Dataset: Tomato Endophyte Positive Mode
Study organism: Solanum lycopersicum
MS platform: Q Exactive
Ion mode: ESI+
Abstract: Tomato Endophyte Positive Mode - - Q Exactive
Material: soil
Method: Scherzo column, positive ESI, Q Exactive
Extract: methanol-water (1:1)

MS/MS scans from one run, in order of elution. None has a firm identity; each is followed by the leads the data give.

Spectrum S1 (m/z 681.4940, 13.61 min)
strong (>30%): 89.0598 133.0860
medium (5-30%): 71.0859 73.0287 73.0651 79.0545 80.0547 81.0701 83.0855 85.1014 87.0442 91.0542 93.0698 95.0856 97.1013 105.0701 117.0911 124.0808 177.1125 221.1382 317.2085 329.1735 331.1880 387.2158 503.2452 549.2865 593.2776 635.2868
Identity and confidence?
Best ion formula, uncertain: C39H69O9+. This ion alone may not settle the call. (p = 0.72).
Peak assignments: m/z 71.0859 C5H11+; m/z 73.0287 C3H5O2+; m/z 73.0651 C4H9O+; m/z 79.0545 C6H7+; m/z 81.0701 C6H9+; m/z 83.0855 C6H11+; m/z 85.1014 C6H13+; m/z 87.0442 C4H7O2+; m/z 91.0542 C7H7+; m/z 93.0698 C7H9+; m/z 95.0856 C7H11+; m/z 97.1013 C7H13+; m/z 105.0701 C8H9+; m/z 117.0911 C6H13O2+

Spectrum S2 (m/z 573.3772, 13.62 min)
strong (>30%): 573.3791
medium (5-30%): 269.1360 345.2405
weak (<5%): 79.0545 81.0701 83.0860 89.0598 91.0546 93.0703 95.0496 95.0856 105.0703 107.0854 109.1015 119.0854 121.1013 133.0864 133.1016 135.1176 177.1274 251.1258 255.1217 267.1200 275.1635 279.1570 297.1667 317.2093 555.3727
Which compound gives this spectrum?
Best ion formula, uncertain: C32H54NaO7+. (p = 0.51).
Peak assignments: m/z 79.0545 C6H7+; m/z 81.0701 C6H9+; m/z 83.0860 C6H11+; m/z 93.0703 C7H9+; m/z 95.0856 C7H11+; m/z 107.0854 C8H11+; m/z 109.1015 C8H13+; m/z 119.0854 C9H11+; m/z 133.1016 C10H13+; m/z 177.1274 C12H17O+; m/z 251.1258 C12H20NaO4+; m/z 255.1217 C11H20NaO5+; m/z 267.1200 C12H20NaO5+; m/z 269.1360 C12H22NaO5+; m/z 275.1635 C17H23O3+; m/z 279.1570 C14H24NaO4+; m/z 297.1667 C14H26NaO5+; m/z 317.2093 C18H30NaO3+; m/z 345.2405 C20H34NaO3+; m/z 573.3791 precursor

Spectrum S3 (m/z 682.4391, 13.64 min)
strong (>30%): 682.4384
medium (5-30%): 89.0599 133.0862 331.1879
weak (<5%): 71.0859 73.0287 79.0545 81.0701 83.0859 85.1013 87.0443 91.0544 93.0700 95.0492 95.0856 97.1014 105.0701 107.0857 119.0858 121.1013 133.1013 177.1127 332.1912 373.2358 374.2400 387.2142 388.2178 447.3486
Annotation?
Low-mass fragments fit 133.1013 C10H13+, 133.0862 C6H13O3+, 121.1013 C9H13+, 119.0858 C9H11+, 107.0857 C8H11+, 105.0701 C8H9+, 97.1014 C7H13+, 95.0856 C7H11+, 95.0492 C6H7O+, 93.0700 C7H9+, 91.0544 C7H7+, 89.0599 C4H9O2+, 87.0443 C4H7O2+, 85.1013 C6H13+, 83.0859 C6H11+, 81.0701 C6H9+, 79.0545 C6H7+, 73.0287 C3H5O2+, 71.0859 C5H11+. Formula: undetermined. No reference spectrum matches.

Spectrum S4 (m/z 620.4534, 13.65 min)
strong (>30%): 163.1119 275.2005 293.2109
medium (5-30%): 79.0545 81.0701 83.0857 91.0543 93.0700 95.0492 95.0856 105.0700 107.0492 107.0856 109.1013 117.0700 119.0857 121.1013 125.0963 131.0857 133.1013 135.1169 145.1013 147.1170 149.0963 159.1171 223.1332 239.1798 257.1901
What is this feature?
Best ion formula, uncertain: C36H62NO7+. (p = 0.81).
Peak assignments: m/z 79.0545 C6H7+; m/z 81.0701 C6H9+; m/z 83.0857 C6H11+; m/z 91.0543 C7H7+; m/z 93.0700 C7H9+; m/z 95.0492 C6H7O+; m/z 95.0856 C7H11+; m/z 105.0700 C8H9+; m/z 107.0492 C7H7O+; m/z 107.0856 C8H11+; m/z 109.1013 C8H13+; m/z 117.0700 C9H9+; m/z 119.0857 C9H11+; m/z 121.1013 C9H13+; m/z 125.0963 C8H13O+; m/z 131.0857 C10H11+; m/z 133.1013 C10H13+; m/z 135.1169 C10H15+; m/z 145.1013 C11H13+; m/z 147.1170 C11H15+; m/z 149.0963 C10H13O+; m/z 159.1171 C12H15+; m/z 163.1119 C11H15O+; m/z 223.1332 C13H19O3+; m/z 239.1798 C18H23+; m/z 257.1901 C18H25O+; m/z 275.2005 C18H27O2+; m/z 293.2109 C18H29O3+

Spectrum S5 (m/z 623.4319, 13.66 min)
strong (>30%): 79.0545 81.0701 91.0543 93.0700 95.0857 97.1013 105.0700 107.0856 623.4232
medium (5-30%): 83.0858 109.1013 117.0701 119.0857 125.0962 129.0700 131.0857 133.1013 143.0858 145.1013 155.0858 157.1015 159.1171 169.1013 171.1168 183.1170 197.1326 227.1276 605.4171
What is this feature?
Candidate ion formulas, none certain: C39H59O6+ (score 0.61, explains 100%). Top candidate: [M+H]+ of C39H58O6. Assuming C39H59O6+: fragments: 227.1276 C12H19O4+, 197.1326 C15H17+, 183.1170 C14H15+, 171.1168 C13H15+, 169.1013 C13H13+, 159.1171 C12H15+, 157.1015 C12H13+, 155.0858 C12H11+, 145.1013 C11H13+, 143.0858 C11H11+, 133.1013 C10H13+, 131.0857 C10H11+, 129.0700 C10H9+, 125.0962 C8H13O+, 119.0857 C9H11+, 117.0701 C9H9+, 109.1013 C8H13+, 107.0856 C8H11+, 105.0700 C8H9+, 97.1013 C7H13+, 95.0857 C7H11+, 93.0700 C7H9+, 91.0543 C7H7+, 83.0858 C6H11+, 81.0701 C6H9+, 79.0545 C6H7+. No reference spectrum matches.

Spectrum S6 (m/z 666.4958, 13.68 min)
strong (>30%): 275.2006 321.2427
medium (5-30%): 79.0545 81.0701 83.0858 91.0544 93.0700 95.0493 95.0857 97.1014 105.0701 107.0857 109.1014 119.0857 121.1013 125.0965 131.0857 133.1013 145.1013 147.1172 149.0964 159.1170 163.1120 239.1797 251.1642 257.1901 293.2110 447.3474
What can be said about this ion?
Candidate ion formulas, none certain: C38H68NO8+ (score 0.56, explains 100%). Top candidate: [M+H]+ of C38H67NO8. Assuming C38H68NO8+: fragment formulas: 447.3474 C28H47O4+, 321.2427 C20H33O3+, 293.2110 C18H29O3+, 275.2006 C18H27O2+, 257.1901 C18H25O+, 251.1642 C15H23O3+, 239.1797 C18H23+, 163.1120 C11H15O+, 159.1170 C12H15+, 149.0964 C10H13O+, 147.1172 C11H15+, 145.1013 C11H13+, 133.1013 C10H13+, 131.0857 C10H11+, 125.0965 C8H13O+, 121.1013 C9H13+, 119.0857 C9H11+, 109.1014 C8H13+, 107.0857 C8H11+, 105.0701 C8H9+, 97.1014 C7H13+, 95.0857 C7H11+, 95.0493 C6H7O+, 93.0700 C7H9+, 91.0544 C7H7+, 83.0858 C6H11+, 81.0701 C6H9+, 79.0545 C6H7+. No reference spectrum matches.

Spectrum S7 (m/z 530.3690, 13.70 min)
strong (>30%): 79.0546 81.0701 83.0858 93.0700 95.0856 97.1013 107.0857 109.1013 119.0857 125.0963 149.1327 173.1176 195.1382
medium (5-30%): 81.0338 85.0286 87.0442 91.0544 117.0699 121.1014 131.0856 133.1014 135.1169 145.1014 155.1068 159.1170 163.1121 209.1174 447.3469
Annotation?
Best ion formula, uncertain: C28H52NO8+. (p = 0.51).
Peak assignments: m/z 79.0546 C6H7+; m/z 81.0338 C5H5O+; m/z 81.0701 C6H9+; m/z 83.0858 C6H11+; m/z 85.0286 C4H5O2+; m/z 87.0442 C4H7O2+; m/z 91.0544 C7H7+; m/z 93.0700 C7H9+; m/z 95.0856 C7H11+; m/z 97.1013 C7H13+; m/z 107.0857 C8H11+; m/z 109.1013 C8H13+; m/z 117.0699 C9H9+; m/z 119.0857 C9H11+; m/z 121.1014 C9H13+; m/z 125.0963 C8H13O+; m/z 131.0856 C10H11+; m/z 133.1014 C10H13+; m/z 135.1169 C10H15+; m/z 145.1014 C11H13+; m/z 149.1327 C11H17+; m/z 155.1068 C9H15O2+; m/z 159.1170 C12H15+; m/z 163.1121 C11H15O+; m/z 173.1176 C9H17O3+; m/z 195.1382 C12H19O2+; m/z 209.1174 C12H17O3+

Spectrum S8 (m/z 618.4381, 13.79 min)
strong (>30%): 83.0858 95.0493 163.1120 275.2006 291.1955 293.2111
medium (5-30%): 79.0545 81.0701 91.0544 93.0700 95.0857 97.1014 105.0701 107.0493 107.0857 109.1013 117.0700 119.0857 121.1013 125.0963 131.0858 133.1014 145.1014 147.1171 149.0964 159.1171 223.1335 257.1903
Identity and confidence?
C36H60NO7+; most likely C36H56O7 as [M+NH4]+. No structure assigned. (p = 0.81).
Peak assignments: m/z 79.0545 C6H7+; m/z 81.0701 C6H9+; m/z 83.0858 C6H11+; m/z 91.0544 C7H7+; m/z 93.0700 C7H9+; m/z 95.0493 C6H7O+; m/z 95.0857 C7H11+; m/z 97.1014 C7H13+; m/z 105.0701 C8H9+; m/z 107.0493 C7H7O+; m/z 107.0857 C8H11+; m/z 109.1013 C8H13+; m/z 117.0700 C9H9+; m/z 119.0857 C9H11+; m/z 121.1013 C9H13+; m/z 125.0963 C8H13O+; m/z 131.0858 C10H11+; m/z 133.1014 C10H13+; m/z 145.1014 C11H13+; m/z 147.1171 C11H15+; m/z 149.0964 C10H13O+; m/z 159.1171 C12H15+; m/z 163.1120 C11H15O+; m/z 223.1335 C13H19O3+; m/z 257.1903 C18H25O+; m/z 275.2006 C18H27O2+; m/z 291.1955 C18H27O3+; m/z 293.2111 C18H29O3+

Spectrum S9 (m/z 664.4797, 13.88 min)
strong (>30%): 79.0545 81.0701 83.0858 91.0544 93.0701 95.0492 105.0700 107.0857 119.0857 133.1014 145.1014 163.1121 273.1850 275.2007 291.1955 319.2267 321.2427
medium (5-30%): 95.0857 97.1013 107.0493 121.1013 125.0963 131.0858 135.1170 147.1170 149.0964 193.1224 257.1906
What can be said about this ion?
Candidate ion formulas, none certain: C38H66NO8+ (score 0.80, explains 100%). Assuming C38H66NO8+: fragment formulas: 321.2427 C20H33O3+, 319.2267 C20H31O3+, 291.1955 C18H27O3+, 275.2007 C18H27O2+, 273.1850 C18H25O2+, 257.1906 C18H25O+, 193.1224 C12H17O2+, 163.1121 C11H15O+, 149.0964 C10H13O+, 147.1170 C11H15+, 145.1014 C11H13+, 135.1170 C10H15+, 133.1014 C10H13+, 131.0858 C10H11+, 125.0963 C8H13O+, 121.1013 C9H13+, 119.0857 C9H11+, 107.0857 C8H11+, 107.0493 C7H7O+, 105.0700 C8H9+, 97.1013 C7H13+, 95.0857 C7H11+, 95.0492 C6H7O+, 93.0701 C7H9+, 91.0544 C7H7+, 83.0858 C6H11+, 81.0701 C6H9+, 79.0545 C6H7+. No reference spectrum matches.

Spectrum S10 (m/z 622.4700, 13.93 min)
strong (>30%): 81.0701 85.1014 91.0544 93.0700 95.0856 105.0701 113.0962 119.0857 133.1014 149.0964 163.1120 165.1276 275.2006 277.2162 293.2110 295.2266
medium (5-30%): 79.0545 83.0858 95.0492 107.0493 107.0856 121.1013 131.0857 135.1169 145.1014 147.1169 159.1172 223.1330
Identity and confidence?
C36H64NO7+; most likely C36H60O7 as [M+NH4]+. No structure assigned. (p = 0.84).
Peak assignments: m/z 79.0545 C6H7+; m/z 81.0701 C6H9+; m/z 83.0858 C6H11+; m/z 85.1014 C6H13+; m/z 91.0544 C7H7+; m/z 93.0700 C7H9+; m/z 95.0492 C6H7O+; m/z 95.0856 C7H11+; m/z 105.0701 C8H9+; m/z 107.0493 C7H7O+; m/z 107.0856 C8H11+; m/z 113.0962 C7H13O+; m/z 119.0857 C9H11+; m/z 121.1013 C9H13+; m/z 131.0857 C10H11+; m/z 133.1014 C10H13+; m/z 135.1169 C10H15+; m/z 145.1014 C11H13+; m/z 147.1169 C11H15+; m/z 149.0964 C10H13O+; m/z 159.1172 C12H15+; m/z 163.1120 C11H15O+; m/z 165.1276 C11H17O+; m/z 223.1330 C13H19O3+; m/z 275.2006 C18H27O2+; m/z 277.2162 C18H29O2+; m/z 293.2110 C18H29O3+; m/z 295.2266 C18H31O3+

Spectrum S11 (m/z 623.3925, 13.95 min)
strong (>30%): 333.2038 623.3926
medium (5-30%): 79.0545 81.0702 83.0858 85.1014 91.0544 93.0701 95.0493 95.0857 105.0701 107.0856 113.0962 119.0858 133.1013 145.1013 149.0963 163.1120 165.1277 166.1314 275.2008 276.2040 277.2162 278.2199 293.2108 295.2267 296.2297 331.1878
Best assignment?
C36H56NaO7+; most likely C36H56O7 as [M+Na]+. No structure assigned. This ion alone may not settle the call. (p = 0.75).
Peak assignments: m/z 79.0545 C6H7+; m/z 81.0702 C6H9+; m/z 83.0858 C6H11+; m/z 85.1014 C6H13+; m/z 91.0544 C7H7+; m/z 93.0701 C7H9+; m/z 95.0493 C6H7O+; m/z 95.0857 C7H11+; m/z 105.0701 C8H9+; m/z 107.0856 C8H11+; m/z 113.0962 C7H13O+; m/z 119.0858 C9H11+; m/z 133.1013 C10H13+; m/z 145.1013 C11H13+; m/z 149.0963 C10H13O+; m/z 163.1120 C11H15O+; m/z 165.1277 C11H17O+; m/z 275.2008 C18H27O2+; m/z 277.2162 C18H29O2+; m/z 293.2108 C18H29O3+; m/z 295.2267 C18H31O3+; m/z 331.1878 C18H28NaO4+; m/z 333.2038 C18H30NaO4+; m/z 623.3926 precursor

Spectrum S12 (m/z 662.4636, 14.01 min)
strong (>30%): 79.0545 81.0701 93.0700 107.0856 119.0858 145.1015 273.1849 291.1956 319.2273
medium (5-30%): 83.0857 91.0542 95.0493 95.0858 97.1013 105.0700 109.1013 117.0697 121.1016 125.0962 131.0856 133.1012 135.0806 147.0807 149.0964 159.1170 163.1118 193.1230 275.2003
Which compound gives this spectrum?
Best ion formula, uncertain: C38H64NO8+. (p = 0.59).
Peak assignments: m/z 79.0545 C6H7+; m/z 81.0701 C6H9+; m/z 83.0857 C6H11+; m/z 91.0542 C7H7+; m/z 93.0700 C7H9+; m/z 95.0493 C6H7O+; m/z 95.0858 C7H11+; m/z 97.1013 C7H13+; m/z 105.0700 C8H9+; m/z 107.0856 C8H11+; m/z 109.1013 C8H13+; m/z 117.0697 C9H9+; m/z 119.0858 C9H11+; m/z 121.1016 C9H13+; m/z 125.0962 C8H13O+; m/z 131.0856 C10H11+; m/z 133.1012 C10H13+; m/z 135.0806 C9H11O+; m/z 145.1015 C11H13+; m/z 147.0807 C10H11O+; m/z 149.0964 C10H13O+; m/z 159.1170 C12H15+; m/z 163.1118 C11H15O+; m/z 193.1230 C12H17O2+; m/z 273.1849 C18H25O2+; m/z 275.2003 C18H27O2+; m/z 291.1956 C18H27O3+; m/z 319.2273 C20H31O3+

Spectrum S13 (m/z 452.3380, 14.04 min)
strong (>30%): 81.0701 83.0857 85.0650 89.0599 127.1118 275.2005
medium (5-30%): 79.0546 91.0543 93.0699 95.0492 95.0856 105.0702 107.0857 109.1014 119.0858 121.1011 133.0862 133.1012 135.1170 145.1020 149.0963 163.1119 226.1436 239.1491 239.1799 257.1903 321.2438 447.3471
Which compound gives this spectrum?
Best ion formula, uncertain: C26H46NO5+. (p = 0.57).
Peak assignments: m/z 79.0546 C6H7+; m/z 81.0701 C6H9+; m/z 83.0857 C6H11+; m/z 85.0650 C5H9O+; m/z 91.0543 C7H7+; m/z 93.0699 C7H9+; m/z 95.0492 C6H7O+; m/z 95.0856 C7H11+; m/z 105.0702 C8H9+; m/z 107.0857 C8H11+; m/z 109.1014 C8H13+; m/z 119.0858 C9H11+; m/z 121.1011 C9H13+; m/z 127.1118 C8H15O+; m/z 133.1012 C10H13+; m/z 135.1170 C10H15+; m/z 145.1020 C11H13+; m/z 149.0963 C10H13O+; m/z 163.1119 C11H15O+; m/z 226.1436 C12H20NO3+; m/z 239.1799 C18H23+; m/z 275.2005 C18H27O2+; m/z 321.2438 C20H33O3+

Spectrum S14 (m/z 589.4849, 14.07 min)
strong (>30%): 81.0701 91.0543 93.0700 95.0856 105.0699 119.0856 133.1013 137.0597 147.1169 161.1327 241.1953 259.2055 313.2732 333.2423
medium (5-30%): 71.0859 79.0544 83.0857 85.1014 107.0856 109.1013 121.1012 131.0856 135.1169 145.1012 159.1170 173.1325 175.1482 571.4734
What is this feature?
Best ion formula, uncertain: C37H65O5+. A better scan would help confirm this. (p = 0.71).
Peak assignments: m/z 71.0859 C5H11+; m/z 79.0544 C6H7+; m/z 81.0701 C6H9+; m/z 83.0857 C6H11+; m/z 85.1014 C6H13+; m/z 91.0543 C7H7+; m/z 93.0700 C7H9+; m/z 95.0856 C7H11+; m/z 105.0699 C8H9+; m/z 107.0856 C8H11+; m/z 109.1013 C8H13+; m/z 119.0856 C9H11+; m/z 121.1012 C9H13+; m/z 131.0856 C10H11+; m/z 133.1013 C10H13+; m/z 135.1169 C10H15+; m/z 137.0597 C8H9O2+; m/z 145.1012 C11H13+; m/z 147.1169 C11H15+; m/z 159.1170 C12H15+; m/z 161.1327 C12H17+; m/z 173.1325 C13H17+; m/z 175.1482 C13H19+; m/z 241.1953 C18H25+; m/z 259.2055 C18H27O+; m/z 313.2732 C19H37O3+; m/z 333.2423 C21H33O3+; m/z 571.4734 C37H63O4+

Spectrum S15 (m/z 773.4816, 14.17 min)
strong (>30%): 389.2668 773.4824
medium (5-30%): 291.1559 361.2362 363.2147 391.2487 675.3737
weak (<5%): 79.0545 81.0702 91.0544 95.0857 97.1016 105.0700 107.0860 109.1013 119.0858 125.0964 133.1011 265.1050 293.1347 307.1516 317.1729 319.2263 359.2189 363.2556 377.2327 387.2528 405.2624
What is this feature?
Low-mass fragments fit 119.0858 C9H11+, 81.0702 C6H9+, 79.0545 C6H7+. Formula: undetermined. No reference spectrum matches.
